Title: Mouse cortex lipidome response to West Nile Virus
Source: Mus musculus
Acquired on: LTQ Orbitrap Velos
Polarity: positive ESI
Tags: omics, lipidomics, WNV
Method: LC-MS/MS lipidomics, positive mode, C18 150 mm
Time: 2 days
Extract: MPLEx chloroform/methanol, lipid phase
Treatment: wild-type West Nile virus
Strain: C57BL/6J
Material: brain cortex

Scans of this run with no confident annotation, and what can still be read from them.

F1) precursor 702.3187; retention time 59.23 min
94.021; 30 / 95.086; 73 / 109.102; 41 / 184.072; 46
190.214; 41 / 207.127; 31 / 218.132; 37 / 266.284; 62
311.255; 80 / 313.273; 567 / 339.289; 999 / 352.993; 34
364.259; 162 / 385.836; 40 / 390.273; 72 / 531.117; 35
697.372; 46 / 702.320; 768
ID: Candidate ion formulas, none certain: C39H45FN3O8+ (80% of fragment height). The first would be C39H44FN3O8 as [M+H]+. Under C39H45FN3O8+: main product ions: 390.273 C22H36N3O3+, 184.072 C4H11FN3O4+, 109.102 C8H13+, 95.086 C7H11+. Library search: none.

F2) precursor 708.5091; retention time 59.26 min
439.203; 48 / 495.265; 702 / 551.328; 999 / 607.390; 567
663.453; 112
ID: Neutral losses: C2H7N to 663.453. Candidate ion formulas, none certain: C44H71NO4P+ (100% of fragment height). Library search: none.

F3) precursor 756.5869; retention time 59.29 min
364.298; 25 / 392.302; 36 / 393.353; 39 / 573.462; 96 (C33H66O5P+ (loss of C10H17NO2))
615.594; 999 / 658.717; 29 / 693.672; 30 / 697.475; 880
713.589; 45
ID: C43H83NO7P+; most likely C43H82NO7P as [M+H]+. No structure assigned. Likely class: Glycerophospholipids. This scan alone may not settle the call. (p = 0.93)

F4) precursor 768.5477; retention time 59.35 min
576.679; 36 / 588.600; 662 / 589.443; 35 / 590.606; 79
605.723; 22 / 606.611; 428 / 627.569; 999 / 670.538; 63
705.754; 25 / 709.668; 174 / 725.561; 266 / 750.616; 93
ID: Ion formula C41H80NNaO8P+; adduct and structure open. This scan alone may not settle the call.

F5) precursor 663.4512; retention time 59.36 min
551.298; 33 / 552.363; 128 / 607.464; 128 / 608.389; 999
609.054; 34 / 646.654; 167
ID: Ion formula C42H64O4P+; adduct and structure open. This scan alone may not settle the call. Some main peaks are unassigned, so the spectrum may be mixed.

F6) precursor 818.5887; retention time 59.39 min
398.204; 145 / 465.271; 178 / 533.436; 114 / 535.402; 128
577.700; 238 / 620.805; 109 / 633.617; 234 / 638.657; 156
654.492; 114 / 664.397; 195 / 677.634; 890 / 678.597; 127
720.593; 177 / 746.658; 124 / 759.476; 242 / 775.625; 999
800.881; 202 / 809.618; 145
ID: Tentative composition C44H85NO10P+. This scan alone may not settle the call.

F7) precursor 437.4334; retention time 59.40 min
95.085; 148 (C7H11+) / 97.101; 116 (C7H13+) / 103.075; 32 (C5H11O2+) / 109.101; 102 (C8H13+)
111.117; 68 (C8H15+) / 123.117; 78 (C9H15+) / 125.096; 29 (C8H13O+) / 135.117; 34 (C10H15+)
137.132; 41 (C10H17+) / 139.111; 39 (C9H15O+) / 149.132; 35 (C11H17+) / 153.127; 32 (C10H17O+)
163.148; 30 (C12H19+) / 167.143; 30 (C11H19O+) / 363.361; 29 (C25H47O+ (loss of C4H10O)) / 365.376; 28 (C25H49O+ (loss of C4H8O))
383.388; 599 (C25H51O2+ (loss of C4H6)) / 437.434; 999 (precursor)
ID: Tentative composition C29H57O2+. Another ion of the same compound would help confirm this. (p = 0.66)

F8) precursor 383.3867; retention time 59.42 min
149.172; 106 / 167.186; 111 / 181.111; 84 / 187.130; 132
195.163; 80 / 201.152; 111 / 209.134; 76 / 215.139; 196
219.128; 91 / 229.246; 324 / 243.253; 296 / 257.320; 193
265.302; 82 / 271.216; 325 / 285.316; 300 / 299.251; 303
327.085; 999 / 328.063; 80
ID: Tentative composition C25H51O2+. Some main peaks are unassigned, so the spectrum may be mixed.

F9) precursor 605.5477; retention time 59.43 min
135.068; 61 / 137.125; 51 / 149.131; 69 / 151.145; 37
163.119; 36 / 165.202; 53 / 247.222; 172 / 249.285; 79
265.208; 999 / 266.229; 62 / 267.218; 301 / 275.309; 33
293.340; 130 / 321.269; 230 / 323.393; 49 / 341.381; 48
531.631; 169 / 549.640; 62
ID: Tentative composition C39H73O4+.

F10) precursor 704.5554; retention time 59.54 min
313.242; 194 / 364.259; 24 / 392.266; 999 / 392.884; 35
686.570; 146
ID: Ion formula C39H79NO7P+; adduct and structure open. This scan alone may not settle the call.

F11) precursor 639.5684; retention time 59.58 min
91.054; 198 (C7H7+) / 93.070; 307 (C7H9+) / 95.085; 470 (C7H11+) / 97.065; 270 (C6H9O+)
97.101; 175 (C7H13+) / 105.069; 114 (C8H9+) / 107.085; 233 (C8H11+) / 109.101; 304 (C8H13+)
119.085; 133 (C9H11+) / 121.101; 359 (C9H13+) / 123.116; 101 (C9H15+) / 133.101; 81 (C10H13+)
135.116; 237 (C10H15+) / 282.278; 88 / 307.299; 999 (C21H39O+) / 313.252; 89 (C22H33O+)
621.605; 197 / 639.567; 307 (precursor)
ID: Tentative composition C43H75O3+.

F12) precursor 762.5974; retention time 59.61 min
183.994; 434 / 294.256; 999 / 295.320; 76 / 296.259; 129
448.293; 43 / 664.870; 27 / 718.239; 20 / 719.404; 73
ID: Tentative composition C42H85NO8P+. (p = 0.77)

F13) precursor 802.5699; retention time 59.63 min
95.085; 90 (C7H11+) / 97.065; 60 (C6H9O+) / 120.966; 665 / 121.101; 89 (C9H13+)
135.117; 78 (C10H15+) / 145.997; 155 (C2H6NNaO3P+) / 164.008; 999 (C2H8NNaO4P+) / 176.992; 66 (C3H7NaO5P+)
184.073; 355 / 307.299; 382 (C21H39O+) / 414.274; 111 (C20H42NNaO4P+) / 445.268; 106 (C21H43NaO6P+)
491.253; 431 (C25H41NaO6P+) / 639.570; 170 / 661.552; 656 / 679.562; 104
759.528; 837 (C43H77NaO7P+ (loss of C2H5N)) / 802.571; 94 (precursor)
ID: Tentative composition C45H82NNaO7P+. Likely class: Glycerophospholipids. (p = 0.88)

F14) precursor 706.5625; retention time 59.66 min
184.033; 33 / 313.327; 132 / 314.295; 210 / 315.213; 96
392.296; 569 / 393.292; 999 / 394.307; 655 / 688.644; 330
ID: Tentative composition C39H79NO7P+. What was isolated is the M+2 isotope of that ion.

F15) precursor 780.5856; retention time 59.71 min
389.319; 408 (C29H41+) / 392.266; 999 / 762.606; 214
ID: Tentative composition C45H83NO7P+. Likely class: Glycerophospholipids. This scan alone may not settle the call. (p = 0.89)

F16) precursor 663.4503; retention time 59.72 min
439.202; 140 (C26H32O4P+) / 495.264; 999 (C30H40O4P+ (loss of C12H24)) / 551.327; 686 (C34H48O4P+ (loss of C8H16)) / 607.390; 194 (C38H56O4P+ (loss of C4H8))
663.451; 25 (precursor)
ID: [M+H]+ of C42H63O4P, probably Tris(2,4-di-tert-butylphenyl)phosphate, CC(C)(C)c1ccc(OP(=O)(Oc2ccc(C(C)(C)C)cc2C(C)(C)C)Oc2ccc(C(C)(C)C)cc2C(C)(C)C)c(C(C)(C)C)c1. Likely class: Organic phosphoric acids and derivatives. (p = 0.80).
Structure candidates for C42H63O4P [M+H]+, most likely first: Tris(2,4-di-tert-butylphenyl)phosphate, CC(C)(C)c1ccc(OP(=O)(Oc2ccc(C(C)(C)C)cc2C(C)(C)C)Oc2ccc(C(C)(C)C)cc2C(C)(C)C)c(C(C)(C)C)c1 80% | tris(3,5-ditert-butylphenyl) phosphate, CC(C)(C)c1cc(OP(=O)(Oc2cc(C(C)(C)C)cc(C(C)(C)C)c2)Oc2cc(C(C)(C)C)cc(C(C)(C)C)c2)cc(C(C)(C)C)c1 4% | other 16%

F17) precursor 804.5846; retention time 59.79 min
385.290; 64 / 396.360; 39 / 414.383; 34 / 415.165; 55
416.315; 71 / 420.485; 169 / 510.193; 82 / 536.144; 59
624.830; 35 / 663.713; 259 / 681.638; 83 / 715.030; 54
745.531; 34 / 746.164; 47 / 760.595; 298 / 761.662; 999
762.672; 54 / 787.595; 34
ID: Tentative composition C47H83NO7P+. This scan alone may not settle the call. Some main peaks are unassigned, so the spectrum may be mixed.

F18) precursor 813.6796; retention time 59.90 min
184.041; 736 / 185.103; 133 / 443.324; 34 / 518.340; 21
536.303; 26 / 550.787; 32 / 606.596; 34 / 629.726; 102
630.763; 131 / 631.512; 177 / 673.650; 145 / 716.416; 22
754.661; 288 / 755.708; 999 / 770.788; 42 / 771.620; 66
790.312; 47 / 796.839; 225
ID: Tentative composition C47H94N2O6P+. This scan alone may not settle the call.

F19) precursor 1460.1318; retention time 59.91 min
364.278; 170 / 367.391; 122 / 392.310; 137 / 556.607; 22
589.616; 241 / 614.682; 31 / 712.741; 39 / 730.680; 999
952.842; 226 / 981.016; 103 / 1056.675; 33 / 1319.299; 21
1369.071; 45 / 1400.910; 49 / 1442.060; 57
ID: Tentative composition C82H161N2O14P2+. Another ion of the same compound would help confirm this. Some main peaks are unassigned, so the spectrum may be mixed.

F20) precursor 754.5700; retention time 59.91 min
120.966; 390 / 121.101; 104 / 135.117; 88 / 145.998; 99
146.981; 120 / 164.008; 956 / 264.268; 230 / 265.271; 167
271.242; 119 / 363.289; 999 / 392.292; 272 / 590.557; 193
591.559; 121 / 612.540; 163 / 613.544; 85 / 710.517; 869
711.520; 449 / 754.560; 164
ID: Lipid PE O-38:4 (C43H80NO7P, [M+H]+); chains and positions are not fixed.

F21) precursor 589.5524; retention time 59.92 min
93.070; 408 (C7H9+) / 95.085; 999 (C7H11+) / 97.065; 494 (C6H9O+) / 97.101; 454 (C7H13+)
107.085; 406 (C8H11+) / 109.101; 652 (C8H13+) / 111.117; 206 (C8H15+) / 121.101; 619 (C9H13+)
123.117; 283 (C9H15+) / 135.117; 604 (C10H15+) / 149.132; 246 (C11H17+) / 279.268; 946 (C19H35O+)
305.296; 178 / 306.278; 429 / 307.299; 867 (C21H39O+) / 310.310; 491
323.305; 213 / 327.336; 266
ID: C39H73O3+; most likely C39H72O3 as [M+H]+. No structure assigned. (p = 0.88)

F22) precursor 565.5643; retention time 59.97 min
281.295; 210 (C18H37N2+) / 282.279; 954 (C18H36NO+) / 299.305; 257 (C18H39N2O+) / 309.326; 210 (C20H41N2+)
310.310; 999 (C20H40NO+) / 327.337; 252 (C20H43N2O+)
ID: [M+H]+ of C36H72N2O2; probably N-[2-(hexadecanoylamino)ethyl]octadecanamide, CCCCCCCCCCCCCCCCCC(=O)NCCNC(=O)CCCCCCCCCCCCCCC or a near isomer. Likely class: Fatty Acyls. (p = 0.73).
Structure candidates for C36H72N2O2 [M+H]+, most likely first: N-[2-(hexadecanoylamino)ethyl]octadecanamide, CCCCCCCCCCCCCCCCCC(=O)NCCNC(=O)CCCCCCCCCCCCCCC 73% | other 27%

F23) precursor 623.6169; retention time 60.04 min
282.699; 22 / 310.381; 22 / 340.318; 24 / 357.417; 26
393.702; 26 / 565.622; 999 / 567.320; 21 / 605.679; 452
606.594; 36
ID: Reads as inorganic or metal-containing ion. (p = 0.80)

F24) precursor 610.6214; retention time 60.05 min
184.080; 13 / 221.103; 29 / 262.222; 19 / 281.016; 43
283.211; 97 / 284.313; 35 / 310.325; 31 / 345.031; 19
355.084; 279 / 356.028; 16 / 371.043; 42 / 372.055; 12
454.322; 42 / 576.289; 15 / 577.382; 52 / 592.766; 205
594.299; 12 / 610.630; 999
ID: Reads as siloxane background ion. This scan alone may not settle the call. (p = 0.93)

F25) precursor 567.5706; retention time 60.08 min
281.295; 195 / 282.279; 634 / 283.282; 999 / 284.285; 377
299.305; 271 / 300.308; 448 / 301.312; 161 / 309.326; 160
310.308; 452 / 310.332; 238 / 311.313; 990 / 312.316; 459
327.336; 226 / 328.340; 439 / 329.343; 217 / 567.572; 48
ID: Ion formula C36H73N2O2+; adduct and structure open. What was isolated is the M+2 isotope of that ion.
